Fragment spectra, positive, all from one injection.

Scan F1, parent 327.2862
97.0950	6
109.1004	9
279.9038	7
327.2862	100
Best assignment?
Best ion formula, uncertain: C20H39O3+. Possibly formed in the source. Retention time: 9.3 min.

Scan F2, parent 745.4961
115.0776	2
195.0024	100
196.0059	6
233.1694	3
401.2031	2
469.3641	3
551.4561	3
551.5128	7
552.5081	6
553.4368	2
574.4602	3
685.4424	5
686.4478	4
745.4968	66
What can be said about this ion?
C38H75NaO10P+; most likely C38H75O10P as [M+Na]+. No structure assigned. Retention time: 9.3 min.
Fragment ions: 685.4424 C35H67NaO9P+ loss of C3H8O | 745.4968 C38H75NaO10P+ (precursor)

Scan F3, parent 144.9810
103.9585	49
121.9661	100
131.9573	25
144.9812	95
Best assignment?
Likely inorganic or metal-containing ion. Retention time: 9.4 min.

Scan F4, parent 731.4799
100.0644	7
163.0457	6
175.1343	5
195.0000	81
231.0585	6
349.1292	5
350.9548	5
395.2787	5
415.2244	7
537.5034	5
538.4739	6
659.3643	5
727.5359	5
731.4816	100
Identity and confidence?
C37H73NaO10P+; most likely C37H73O10P as [M+Na]+. No structure assigned. This scan alone may not settle the call. Retention time: 9.5 min.

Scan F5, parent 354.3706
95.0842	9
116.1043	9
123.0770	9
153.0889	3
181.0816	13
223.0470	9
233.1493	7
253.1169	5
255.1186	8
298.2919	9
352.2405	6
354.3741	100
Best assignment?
Best ion formula, uncertain: C23H48NO+. This scan alone may not settle the call. Retention time: 9.6 min.

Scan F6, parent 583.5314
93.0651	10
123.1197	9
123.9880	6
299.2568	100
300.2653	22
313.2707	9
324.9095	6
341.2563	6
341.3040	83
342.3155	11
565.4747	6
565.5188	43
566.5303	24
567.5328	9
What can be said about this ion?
Best ion formula, uncertain: C36H71O5+. Retention time: 9.6 min.
Fragment ions: 299.2568 C18H35O3+ | 313.2707 C19H37O3+ | 341.3040 C21H41O3+ | 565.5188 C36H69O4+ loss of H2O

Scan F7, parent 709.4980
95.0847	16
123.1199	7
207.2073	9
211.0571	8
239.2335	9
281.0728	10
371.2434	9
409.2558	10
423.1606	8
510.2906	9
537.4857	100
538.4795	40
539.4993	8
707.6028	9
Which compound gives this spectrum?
C37H74O10P+; most likely C37H73O10P as [M+H]+. No structure assigned. Retention time: 9.6 min.
Fragment ions: 95.0847 C7H11+ | 211.0571 C10H11O5+ | 239.2335 C16H31O+ | 371.2434 C20H35O6+ | 537.4857 C34H65O4+

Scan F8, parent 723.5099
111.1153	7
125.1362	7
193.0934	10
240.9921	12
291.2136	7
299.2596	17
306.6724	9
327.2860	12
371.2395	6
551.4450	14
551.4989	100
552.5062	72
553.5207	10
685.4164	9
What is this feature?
Best ion formula, uncertain: C38H76O10P+. Retention time: 9.9 min.
Fragment ions: 111.1153 C8H15+ | 291.2136 C15H31O5+ | 299.2596 C18H35O3+ | 327.2860 C20H39O3+ | 553.5207 C35H69O4+

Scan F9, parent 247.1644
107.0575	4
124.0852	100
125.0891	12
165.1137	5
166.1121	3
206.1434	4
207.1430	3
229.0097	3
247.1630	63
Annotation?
The ion is C12H19N6+. This scan alone may not settle the call. Retention time: 9.9 min.
Fragment ions: 124.0852 C6H10N3+ | 165.1137 C8H13N4+ loss of C4H6N2 | 247.1630 C12H19N6+ (precursor)

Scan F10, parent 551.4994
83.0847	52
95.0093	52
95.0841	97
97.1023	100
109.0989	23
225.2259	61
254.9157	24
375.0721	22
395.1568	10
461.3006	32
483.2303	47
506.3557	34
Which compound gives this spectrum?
Small ions: 97.1023 C7H13+, 83.0847 C6H11+. No formula scored well. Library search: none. Retention time: 9.9 min.

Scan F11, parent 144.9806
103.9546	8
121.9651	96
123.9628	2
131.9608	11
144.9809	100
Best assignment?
Likely inorganic or metal-containing ion. Retention time: 9.9 min.

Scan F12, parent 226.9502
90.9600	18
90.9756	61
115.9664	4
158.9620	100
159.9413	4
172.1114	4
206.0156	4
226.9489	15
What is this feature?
Likely inorganic or metal-containing ion. Retention time: 9.9 min.

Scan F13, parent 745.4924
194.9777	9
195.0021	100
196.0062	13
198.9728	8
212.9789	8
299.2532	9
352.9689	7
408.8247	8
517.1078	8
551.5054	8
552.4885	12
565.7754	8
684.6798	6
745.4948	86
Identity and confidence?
Best ion formula, uncertain: C38H75NaO10P+. Retention time: 9.9 min.
Fragment ions: 195.0021 C3H9NaO6P+ | 551.5054 C35H67O4+ | 745.4948 C38H75NaO10P+ (precursor)

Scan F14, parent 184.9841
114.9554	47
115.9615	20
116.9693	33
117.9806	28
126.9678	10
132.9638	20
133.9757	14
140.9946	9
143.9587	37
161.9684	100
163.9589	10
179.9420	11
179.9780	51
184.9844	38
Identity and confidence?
Likely inorganic or metal-containing ion. Retention time: 9.9 min.

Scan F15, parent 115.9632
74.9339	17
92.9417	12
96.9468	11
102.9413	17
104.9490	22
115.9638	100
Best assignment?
Likely inorganic or metal-containing ion. Retention time: 9.9 min.

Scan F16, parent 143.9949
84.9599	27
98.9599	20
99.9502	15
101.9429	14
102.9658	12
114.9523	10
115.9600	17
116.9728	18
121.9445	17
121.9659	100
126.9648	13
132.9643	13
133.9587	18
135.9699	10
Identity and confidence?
Likely inorganic or metal-containing ion. This scan alone may not settle the call. Retention time: 10.0 min.

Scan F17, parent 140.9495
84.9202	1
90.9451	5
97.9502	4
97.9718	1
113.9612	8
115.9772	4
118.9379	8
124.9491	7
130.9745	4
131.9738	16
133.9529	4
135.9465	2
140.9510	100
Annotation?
Likely inorganic or metal-containing ion. This scan alone may not settle the call. Retention time: 10.0 min.

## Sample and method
Sample origin: Staphylococcus aureus
MS platform: maXis
Preparation in this study: Extraction with 50/50 ethyl acetate/methanol, cleanup on Oasis HLB SPE cartridges (30 mg), LC-MS/MS on a maXis instrument.
Extract: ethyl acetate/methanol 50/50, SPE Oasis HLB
Material: bacterial isolate extract
Clinical group: atopic dermatitis
Study: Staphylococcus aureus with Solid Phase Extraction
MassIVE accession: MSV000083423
